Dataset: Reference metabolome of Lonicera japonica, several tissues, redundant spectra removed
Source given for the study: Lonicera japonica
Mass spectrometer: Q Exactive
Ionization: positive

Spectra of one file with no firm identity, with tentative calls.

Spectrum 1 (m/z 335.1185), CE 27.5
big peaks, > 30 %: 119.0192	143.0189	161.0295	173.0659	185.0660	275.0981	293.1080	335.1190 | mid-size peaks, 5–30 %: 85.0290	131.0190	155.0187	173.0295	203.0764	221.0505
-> Mass differences fit C2H2O to 293.1080, C2H4O2 to 275.0981, C5H8O4 to 203.0764, C6H10O5 to 173.0659. Small ions: 85.0290 C4H5O2+.

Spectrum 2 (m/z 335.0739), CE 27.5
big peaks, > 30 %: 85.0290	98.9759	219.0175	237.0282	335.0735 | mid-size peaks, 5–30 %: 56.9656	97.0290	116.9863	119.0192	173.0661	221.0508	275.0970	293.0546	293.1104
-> Small ions: 97.0290 C5H5O2+, 85.0290 C4H5O2+.

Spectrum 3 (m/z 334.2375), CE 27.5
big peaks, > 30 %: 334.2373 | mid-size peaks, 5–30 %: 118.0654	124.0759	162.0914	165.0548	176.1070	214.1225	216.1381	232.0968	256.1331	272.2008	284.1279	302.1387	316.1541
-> Tentative composition C20H32NO3+.
Peaks:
  m/z 334.2373 C20H32NO3+ precursor
  m/z 272.2008 C18H26NO+ loss of C2H6O2
  m/z 216.1381 C14H18NO+
  m/z 176.1070 C11H14NO+
  m/z 165.0548 C9H9O3+
  m/z 162.0914 C10H12NO+
  m/z 124.0759 C7H10NO+
  m/z 118.0654 C8H8N+
Structure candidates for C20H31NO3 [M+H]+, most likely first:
  carbetapentane, CCN(CC)CCOCCOC(=O)C1(c2ccccc2)CCCC1, p=26%
  other, p=74%

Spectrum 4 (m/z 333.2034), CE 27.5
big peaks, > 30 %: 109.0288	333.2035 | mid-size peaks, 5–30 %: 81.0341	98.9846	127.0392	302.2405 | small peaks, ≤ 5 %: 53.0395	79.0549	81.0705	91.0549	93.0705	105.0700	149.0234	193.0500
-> Tentative composition C18H30NaO4+. This spectrum alone may not be enough to confirm it.
Peaks:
  m/z 333.2035 C18H30NaO4+ precursor
  m/z 127.0392 C6H7O3+
  m/z 109.0288 C6H5O2+
  m/z 105.0700 C8H9+
  m/z 93.0705 C7H9+
  m/z 91.0549 C7H7+
  m/z 81.0705 C6H9+
  m/z 81.0341 C5H5O+
  m/z 79.0549 C6H7+
  m/z 53.0395 C4H5+

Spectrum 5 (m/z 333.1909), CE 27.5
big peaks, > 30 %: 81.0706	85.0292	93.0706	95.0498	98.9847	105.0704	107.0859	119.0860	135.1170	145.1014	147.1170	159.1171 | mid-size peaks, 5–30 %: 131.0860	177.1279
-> Tentative composition C16H29O7+.
Peaks:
  m/z 177.1279 C12H17O+
  m/z 159.1171 C12H15+
  m/z 147.1170 C11H15+
  m/z 145.1014 C11H13+
  m/z 135.1170 C10H15+
  m/z 131.0860 C10H11+
  m/z 119.0860 C9H11+
  m/z 107.0859 C8H11+
  m/z 105.0704 C8H9+
  m/z 95.0498 C6H7O+
  m/z 93.0706 C7H9+
  m/z 85.0292 C4H5O2+
  m/z 81.0706 C6H9+

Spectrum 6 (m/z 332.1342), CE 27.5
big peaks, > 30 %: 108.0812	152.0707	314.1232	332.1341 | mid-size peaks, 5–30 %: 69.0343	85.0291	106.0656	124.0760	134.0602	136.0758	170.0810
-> [M+H]+ of C14H21NO8; a weak lead is Pyridoxine + O-Hex, Cc1ncc(COC2OC(CO)C(O)C(O)C2O)c(CO)c1O or something close to it. Likely class: Pyridines and derivatives.
Peaks:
  m/z 332.1341 C14H22NO8+ precursor
  m/z 314.1232 C14H20NO7+ loss of H2O
  m/z 170.0810 C8H12NO3+
  m/z 152.0707 C8H10NO2+
  m/z 136.0758 C8H10NO+
  m/z 134.0602 C8H8NO+
  m/z 124.0760 C7H10NO+
  m/z 108.0812 C7H10N+
  m/z 106.0656 C7H8N+
  m/z 85.0291 C4H5O2+
  m/z 69.0343 C4H5O+
Structure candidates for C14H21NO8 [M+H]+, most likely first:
  Pyridoxine + O-Hex, Cc1ncc(COC2OC(CO)C(O)C(O)C2O)c(CO)c1O, p=24%
  Cc1ncc(COCC2OC(O)C(O)C(O)C2O)c(CO)c1O, p=6%
  Cc1ncc(COC2(CO)OC(CO)C(O)C2O)c(CO)c1O, p=4%
  other, p=66%

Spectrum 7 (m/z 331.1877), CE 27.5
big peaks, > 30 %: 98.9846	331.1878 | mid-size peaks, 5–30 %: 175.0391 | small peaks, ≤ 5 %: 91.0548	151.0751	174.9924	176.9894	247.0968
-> Tentative composition C18H28NaO4+.
Peaks:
  m/z 331.1878 C18H28NaO4+ precursor
  m/z 151.0751 C9H11O2+
  m/z 91.0548 C7H7+

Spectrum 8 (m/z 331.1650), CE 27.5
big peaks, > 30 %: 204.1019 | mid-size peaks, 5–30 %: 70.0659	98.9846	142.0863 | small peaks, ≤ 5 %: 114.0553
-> Likely formula C18H22N2O4 ([M+H]+, ion C18H23N2O4+).
Peaks:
  m/z 204.1019 C12H14NO2+
  m/z 142.0863 C7H12NO2+
  m/z 114.0553 C5H8NO2+
  m/z 70.0659 C4H8N+

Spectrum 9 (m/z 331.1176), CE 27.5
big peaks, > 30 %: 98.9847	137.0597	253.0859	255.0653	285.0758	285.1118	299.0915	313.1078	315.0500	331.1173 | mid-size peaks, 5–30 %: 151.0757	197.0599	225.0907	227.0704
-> Composition C18H19O6+; not identified further.
Peaks:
  m/z 331.1173 C18H19O6+ precursor
  m/z 313.1078 C18H17O5+ loss of H2O
  m/z 299.0915 C17H15O5+ loss of CH4O
  m/z 285.1118 C17H17O4+ loss of CH2O2
  m/z 285.0758 C16H13O5+ loss of C2H6O
  m/z 255.0653 C15H11O4+ loss of C3H8O2
  m/z 253.0859 C16H13O3+ loss of C2H6O3
  m/z 227.0704 C14H11O3+
  m/z 225.0907 C15H13O2+
  m/z 197.0599 C13H9O2+
  m/z 151.0757 C9H11O2+
  m/z 137.0597 C8H9O2+

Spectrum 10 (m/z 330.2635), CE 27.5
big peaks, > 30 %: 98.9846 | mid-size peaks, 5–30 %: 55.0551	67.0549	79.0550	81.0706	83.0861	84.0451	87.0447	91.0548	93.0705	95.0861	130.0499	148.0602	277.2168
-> Likely formula C18H32O4 ([M+NH4]+, ion C18H36NO4+). Much of the strong signal is not assigned to this ion.

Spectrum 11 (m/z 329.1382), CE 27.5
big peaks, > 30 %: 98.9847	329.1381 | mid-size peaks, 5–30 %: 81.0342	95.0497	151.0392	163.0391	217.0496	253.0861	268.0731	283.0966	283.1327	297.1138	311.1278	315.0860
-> Composition C19H21O5+; not identified further.
Peaks:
  m/z 329.1381 C19H21O5+ precursor
  m/z 311.1278 C19H19O4+ loss of H2O
  m/z 283.1327 C18H19O3+ loss of CH2O2
  m/z 283.0966 C17H15O4+ loss of C2H6O
  m/z 268.0731 C16H12O4+•
  m/z 253.0861 C16H13O3+ loss of C3H8O2
  m/z 217.0496 C12H9O4+
  m/z 163.0391 C9H7O3+
  m/z 151.0392 C8H7O3+
  m/z 95.0497 C6H7O+
  m/z 81.0342 C5H5O+

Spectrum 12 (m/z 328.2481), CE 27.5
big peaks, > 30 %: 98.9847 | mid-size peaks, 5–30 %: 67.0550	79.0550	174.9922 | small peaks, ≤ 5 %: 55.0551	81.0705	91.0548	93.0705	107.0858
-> Likely formula C18H30O4 ([M+NH4]+, ion C18H34NO4+). Much of the strong signal is not assigned to this ion.

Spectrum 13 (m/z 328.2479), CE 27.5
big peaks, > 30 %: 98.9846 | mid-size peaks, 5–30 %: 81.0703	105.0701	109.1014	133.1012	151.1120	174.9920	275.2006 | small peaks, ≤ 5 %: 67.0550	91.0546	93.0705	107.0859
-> Likely formula C18H30O4 ([M+NH4]+, ion C18H34NO4+). Much of the strong signal is not assigned to this ion.

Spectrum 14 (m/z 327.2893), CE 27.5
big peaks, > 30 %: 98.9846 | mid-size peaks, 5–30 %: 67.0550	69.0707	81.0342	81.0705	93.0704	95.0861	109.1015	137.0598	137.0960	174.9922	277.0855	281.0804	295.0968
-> Tentative composition C20H39O3+.

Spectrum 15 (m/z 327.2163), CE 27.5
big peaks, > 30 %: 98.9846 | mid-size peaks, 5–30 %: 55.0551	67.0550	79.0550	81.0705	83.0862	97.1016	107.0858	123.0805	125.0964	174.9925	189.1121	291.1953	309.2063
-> Likely formula C18H30O5 ([M+H]+, ion C18H31O5+). Much of the strong signal is not assigned to this ion.

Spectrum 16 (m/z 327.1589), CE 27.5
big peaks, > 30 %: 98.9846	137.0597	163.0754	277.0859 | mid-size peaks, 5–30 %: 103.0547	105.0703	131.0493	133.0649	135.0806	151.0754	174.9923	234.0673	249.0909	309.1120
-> Likely formula C20H22O4 ([M+H]+, ion C20H23O4+).
Peaks:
  m/z 249.0909 C17H13O2+ loss of C3H10O2
  m/z 163.0754 C10H11O2+
  m/z 151.0754 C9H11O2+
  m/z 137.0597 C8H9O2+
  m/z 135.0806 C9H11O+
  m/z 133.0649 C9H9O+
  m/z 131.0493 C9H7O+
  m/z 105.0703 C8H9+
  m/z 103.0547 C8H7+

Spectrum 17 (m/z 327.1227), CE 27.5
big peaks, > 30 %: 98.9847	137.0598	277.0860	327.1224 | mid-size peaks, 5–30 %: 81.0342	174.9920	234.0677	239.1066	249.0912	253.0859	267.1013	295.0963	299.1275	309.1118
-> Composition C19H19O5+; not identified further.
Peaks:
  m/z 327.1224 C19H19O5+ precursor
  m/z 309.1118 C19H17O4+ loss of H2O
  m/z 299.1275 C18H19O4+ loss of CO
  m/z 295.0963 C18H15O4+ loss of CH4O
  m/z 277.0860 C18H13O3+ loss of CH6O2
  m/z 267.1013 C17H15O3+ loss of C2H4O2
  m/z 253.0859 C16H13O3+ loss of C3H6O2
  m/z 249.0912 C17H13O2+ loss of C2H6O3
  m/z 239.1066 C16H15O2+ loss of C3H4O3
  m/z 234.0677 C16H10O2+•
  m/z 137.0598 C8H9O2+
  m/z 81.0342 C5H5O+
Structure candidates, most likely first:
  COc1cc(-c2cc3cc(C=CCO)cc(OC)c3o2)ccc1O as [M+H]+, p=19%
  COc1cc(C2Oc3c(O)cc(C=CCO)cc3C2CO)ccc1O as [M+H-H2O]+, p=8%
  other, p=73%

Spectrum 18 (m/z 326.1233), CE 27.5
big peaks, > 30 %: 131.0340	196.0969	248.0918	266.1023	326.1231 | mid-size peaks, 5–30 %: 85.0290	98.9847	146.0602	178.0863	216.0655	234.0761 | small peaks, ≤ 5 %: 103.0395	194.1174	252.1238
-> Likely formula C15H19NO7 ([M+H]+, ion C15H20NO7+).
Peaks:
  m/z 326.1231 C15H20NO7+ precursor
  m/z 266.1023 C13H16NO5+ loss of C2H4O2
  m/z 252.1238 C13H18NO4+ loss of C2H2O3
  m/z 248.0918 C13H14NO4+ loss of C2H6O3
  m/z 234.0761 C12H12NO4+ loss of C3H8O3
  m/z 216.0655 C12H10NO3+
  m/z 196.0969 C10H14NO3+
  m/z 194.1174 C11H16NO2+
  m/z 178.0863 C10H12NO2+
  m/z 146.0602 C9H8NO+
  m/z 131.0340 C5H7O4+
  m/z 103.0395 C4H7O3+
  m/z 85.0290 C4H5O2+

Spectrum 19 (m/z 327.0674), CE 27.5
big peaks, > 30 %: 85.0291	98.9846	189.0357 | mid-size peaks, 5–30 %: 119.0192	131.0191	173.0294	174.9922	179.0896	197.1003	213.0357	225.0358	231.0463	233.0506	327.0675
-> Small ions: 85.0291 C4H5O2+.

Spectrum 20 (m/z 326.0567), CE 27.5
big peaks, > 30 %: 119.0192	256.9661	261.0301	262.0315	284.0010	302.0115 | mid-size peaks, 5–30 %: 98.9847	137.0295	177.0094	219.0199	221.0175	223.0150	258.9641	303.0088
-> Unknown.

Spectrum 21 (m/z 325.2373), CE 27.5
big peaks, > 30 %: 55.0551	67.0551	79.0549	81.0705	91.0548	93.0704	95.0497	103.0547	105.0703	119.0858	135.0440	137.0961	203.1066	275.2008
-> Small ions: 137.0961 C9H13O+, 119.0858 C9H11+, 105.0703 C8H9+, 103.0547 C8H7+, 95.0497 C6H7O+, 93.0704 C7H9+, 91.0548 C7H7+, 81.0705 C6H9+, 79.0549 C6H7+.

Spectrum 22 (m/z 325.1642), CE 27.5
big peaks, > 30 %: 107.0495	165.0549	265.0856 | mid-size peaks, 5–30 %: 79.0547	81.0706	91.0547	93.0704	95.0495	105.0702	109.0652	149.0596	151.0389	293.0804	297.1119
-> Tentative composition C17H25O6+.
Peaks:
  m/z 165.0549 C9H9O3+
  m/z 151.0389 C8H7O3+
  m/z 149.0596 C9H9O2+
  m/z 109.0652 C7H9O+
  m/z 107.0495 C7H7O+
  m/z 105.0702 C8H9+
  m/z 95.0495 C6H7O+
  m/z 93.0704 C7H9+
  m/z 91.0547 C7H7+
  m/z 81.0706 C6H9+
  m/z 79.0547 C6H7+

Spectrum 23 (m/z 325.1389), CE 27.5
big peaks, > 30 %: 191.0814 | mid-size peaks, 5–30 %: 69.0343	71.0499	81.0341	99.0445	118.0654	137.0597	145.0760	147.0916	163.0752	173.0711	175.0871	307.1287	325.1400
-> [M+H]+ of C15H20N2O6, probably Quinoxalinedione + 2Methyl +, Cc1cc2[nH]c(=O)c(=O)n(CC(O)C(O)C(O)CO)c2cc1C.
Peaks:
  m/z 325.1400 C15H21N2O6+ precursor
  m/z 307.1287 C15H19N2O5+ loss of H2O
  m/z 191.0814 C10H11N2O2+ (*n1c(=O)c(=O)[nH]c2cc(C)c(C)cc21)
  m/z 175.0871 C10H11N2O+
  m/z 173.0711 C10H9N2O+
  m/z 163.0752 C10H11O2+
  m/z 147.0916 C9H11N2+
  m/z 145.0760 C9H9N2+
  m/z 137.0597 C8H9O2+
  m/z 118.0654 C8H8N+
  m/z 99.0445 C5H7O2+
  m/z 81.0341 C5H5O+
  m/z 71.0499 C4H7O+
  m/z 69.0343 C4H5O+
Structure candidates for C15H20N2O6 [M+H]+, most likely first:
  Quinoxalinedione + 2Methyl +, Cc1cc2[nH]c(=O)c(=O)n(CC(O)C(O)C(O)CO)c2cc1C, p=82%
  other, p=18%

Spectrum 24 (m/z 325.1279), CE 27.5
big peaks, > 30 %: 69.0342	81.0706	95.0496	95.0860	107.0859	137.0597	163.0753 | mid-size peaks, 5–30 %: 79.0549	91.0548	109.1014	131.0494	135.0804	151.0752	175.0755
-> Tentative composition C16H21O7+.
Peaks:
  m/z 175.0755 C11H11O2+
  m/z 163.0753 C10H11O2+
  m/z 151.0752 C9H11O2+
  m/z 137.0597 C8H9O2+
  m/z 135.0804 C9H11O+
  m/z 131.0494 C9H7O+
  m/z 109.1014 C8H13+
  m/z 107.0859 C8H11+
  m/z 95.0860 C7H11+
  m/z 95.0496 C6H7O+
  m/z 91.0548 C7H7+
  m/z 81.0706 C6H9+
  m/z 79.0549 C6H7+
  m/z 69.0342 C4H5O+

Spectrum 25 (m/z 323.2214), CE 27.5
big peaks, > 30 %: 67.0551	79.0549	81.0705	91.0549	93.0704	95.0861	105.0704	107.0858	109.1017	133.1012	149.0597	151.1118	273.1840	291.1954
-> Tentatively the lipid FA 18:4;O2 methyl ester (C19H30O4, [M+H]+).
Peaks:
  m/z 291.1954 C18H27O3+ loss of CH4O
  m/z 151.1118 C10H15O+
  m/z 149.0597 C9H9O2+
  m/z 133.1012 C10H13+
  m/z 109.1017 C8H13+
  m/z 107.0858 C8H11+
  m/z 105.0704 C8H9+
  m/z 95.0861 C7H11+
  m/z 93.0704 C7H9+
  m/z 91.0549 C7H7+
  m/z 81.0705 C6H9+
  m/z 79.0549 C6H7+
  m/z 67.0551 C5H7+

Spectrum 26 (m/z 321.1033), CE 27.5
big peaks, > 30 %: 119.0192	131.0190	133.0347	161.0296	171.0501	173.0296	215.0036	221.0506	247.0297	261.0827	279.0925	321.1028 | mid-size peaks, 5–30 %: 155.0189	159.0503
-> Mass differences fit C2H2O to 279.0925, C2H4O2 to 261.0827, C6H10O5 to 159.0503.

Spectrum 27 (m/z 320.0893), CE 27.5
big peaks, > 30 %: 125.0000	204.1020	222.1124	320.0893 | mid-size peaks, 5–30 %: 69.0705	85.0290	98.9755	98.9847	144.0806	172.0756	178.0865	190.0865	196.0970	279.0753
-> Tentative composition C12H19NO7P+.
Peaks:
  m/z 320.0893 C12H19NO7P+ precursor
  m/z 222.1124 C12H16NO3+ loss of H3PO4
  m/z 196.0970 C10H14NO3+
  m/z 190.0865 C11H12NO2+
  m/z 178.0865 C10H12NO2+
  m/z 172.0756 C11H10NO+
  m/z 144.0806 C10H10N+
  m/z 125.0000 C2H6O4P+
  m/z 98.9847 H4O4P+
  m/z 85.0290 C4H5O2+
  m/z 69.0705 C5H9+

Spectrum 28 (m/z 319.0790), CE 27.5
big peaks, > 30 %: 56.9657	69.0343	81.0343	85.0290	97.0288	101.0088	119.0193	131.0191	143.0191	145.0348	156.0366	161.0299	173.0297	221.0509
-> Small ions: 97.0288 C5H5O2+, 85.0290 C4H5O2+.

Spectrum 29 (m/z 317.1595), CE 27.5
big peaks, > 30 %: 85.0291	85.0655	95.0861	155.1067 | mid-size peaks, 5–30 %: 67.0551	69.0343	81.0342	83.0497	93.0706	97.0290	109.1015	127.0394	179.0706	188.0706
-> Likely formula C15H24O7 ([M+H]+, ion C15H25O7+).
Peaks:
  m/z 155.1067 C9H15O2+
  m/z 127.0394 C6H7O3+
  m/z 109.1015 C8H13+
  m/z 97.0290 C5H5O2+
  m/z 95.0861 C7H11+
  m/z 93.0706 C7H9+
  m/z 85.0655 C5H9O+
  m/z 85.0291 C4H5O2+
  m/z 83.0497 C5H7O+
  m/z 81.0342 C5H5O+
  m/z 69.0343 C4H5O+
  m/z 67.0551 C5H7+
